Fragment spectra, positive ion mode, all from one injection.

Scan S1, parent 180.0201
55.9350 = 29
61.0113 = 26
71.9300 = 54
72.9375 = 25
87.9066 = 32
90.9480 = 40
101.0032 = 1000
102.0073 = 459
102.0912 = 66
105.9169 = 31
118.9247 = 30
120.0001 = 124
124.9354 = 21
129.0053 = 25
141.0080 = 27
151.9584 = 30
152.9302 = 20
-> Ion formula probably C5H7N3NaOS+. Retention 0.4 min.

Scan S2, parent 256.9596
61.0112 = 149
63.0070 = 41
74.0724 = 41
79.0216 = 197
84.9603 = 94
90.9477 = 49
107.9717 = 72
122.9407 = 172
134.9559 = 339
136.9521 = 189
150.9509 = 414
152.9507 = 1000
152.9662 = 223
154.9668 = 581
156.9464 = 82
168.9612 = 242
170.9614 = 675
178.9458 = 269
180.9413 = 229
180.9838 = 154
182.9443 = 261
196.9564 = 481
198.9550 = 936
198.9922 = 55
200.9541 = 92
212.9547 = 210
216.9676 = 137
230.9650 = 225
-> Reads as inorganic or metal-containing ion. Confidence 0.80. Retention 0.5 min.

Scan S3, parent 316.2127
52.0425 = 35
62.0608 = 59 "C2H8NO+"
81.0704 = 91 "C6H9+"
84.0813 = 69 "C5H10N+"
95.0860 = 57 "C7H11+"
102.0916 = 1000 "C5H12NO+"
115.0388 = 40 "C5H7O3+"
123.1168 = 204 "C9H15+"
129.9282 = 40
258.1520 = 44
316.2115 = 618 "C16H30NO5+ (precursor)"
-> Likely formula C16H29NO5 ([M+H]+, ion C16H30NO5+). Likely class: Fatty Acyls. Confidence 0.89. Retention 1.1 min.
Ranked candidates for C16H29NO5 [M+H]+: 0.11 COC(=O)CCC(=O)OCCN1C(C)(C)CC(O)CC1(C)C; 0.03 CC1(C)CC(OC(=O)CCCC(=O)O)CC(C)(C)N1CCO (in silico); 0.03 COC(=O)CCC(=O)OC1CC(C)(C)N(CCO)C(C)(C)C1 (in silico); 0.83 other

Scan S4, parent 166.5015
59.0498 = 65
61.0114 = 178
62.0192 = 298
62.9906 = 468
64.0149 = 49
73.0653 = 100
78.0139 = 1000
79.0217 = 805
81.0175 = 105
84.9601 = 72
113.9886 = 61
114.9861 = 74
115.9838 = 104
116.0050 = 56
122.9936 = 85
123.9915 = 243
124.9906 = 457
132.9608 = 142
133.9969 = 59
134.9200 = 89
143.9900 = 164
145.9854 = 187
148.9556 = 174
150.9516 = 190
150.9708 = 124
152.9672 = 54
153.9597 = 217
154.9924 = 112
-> Formula: undetermined. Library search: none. Retention 1.1 min.

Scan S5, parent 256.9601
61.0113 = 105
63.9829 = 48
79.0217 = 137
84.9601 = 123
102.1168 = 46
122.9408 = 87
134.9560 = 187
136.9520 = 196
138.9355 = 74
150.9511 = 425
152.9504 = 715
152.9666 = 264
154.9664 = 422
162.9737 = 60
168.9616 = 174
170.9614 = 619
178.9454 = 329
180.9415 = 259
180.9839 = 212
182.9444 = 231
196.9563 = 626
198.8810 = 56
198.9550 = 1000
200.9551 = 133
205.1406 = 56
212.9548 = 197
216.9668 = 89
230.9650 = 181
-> Reads as inorganic or metal-containing ion. Confidence 0.80. Retention 1.1 min.

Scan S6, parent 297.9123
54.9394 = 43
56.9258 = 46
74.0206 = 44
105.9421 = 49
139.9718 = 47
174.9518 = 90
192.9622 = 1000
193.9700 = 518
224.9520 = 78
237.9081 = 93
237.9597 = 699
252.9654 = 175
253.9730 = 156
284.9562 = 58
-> Reads as inorganic or metal-containing ion. Confidence 0.80. Retention 1.2 min.

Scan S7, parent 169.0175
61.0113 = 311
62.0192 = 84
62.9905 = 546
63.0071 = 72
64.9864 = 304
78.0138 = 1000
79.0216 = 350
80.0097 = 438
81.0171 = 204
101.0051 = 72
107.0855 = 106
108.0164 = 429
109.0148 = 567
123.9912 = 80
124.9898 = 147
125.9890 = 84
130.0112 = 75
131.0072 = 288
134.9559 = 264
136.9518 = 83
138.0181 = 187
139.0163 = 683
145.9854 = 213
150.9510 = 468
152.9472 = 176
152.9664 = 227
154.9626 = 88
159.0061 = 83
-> Formula: undetermined. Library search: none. Retention 1.2 min.

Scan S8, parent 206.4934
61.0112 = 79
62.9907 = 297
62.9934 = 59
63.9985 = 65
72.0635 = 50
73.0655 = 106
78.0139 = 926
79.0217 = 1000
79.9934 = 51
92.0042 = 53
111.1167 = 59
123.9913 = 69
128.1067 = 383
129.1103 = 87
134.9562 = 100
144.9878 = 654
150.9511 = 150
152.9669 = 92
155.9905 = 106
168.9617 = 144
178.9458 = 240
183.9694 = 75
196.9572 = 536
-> Formula: undetermined. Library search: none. Retention 1.3 min.

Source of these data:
MS platform: LTQ Orbitrap
Study design: Pure natural compounds isolated from plants by a company were analysed by LC-MS/MS for spectral library building. There is no comparative experimental design.
Method: pos ionization mode, LTQ Orbitrap
Run type: standard
Material: pure plant-derived natural compound
Title: MSMS-Chooser-[PF017796-01]
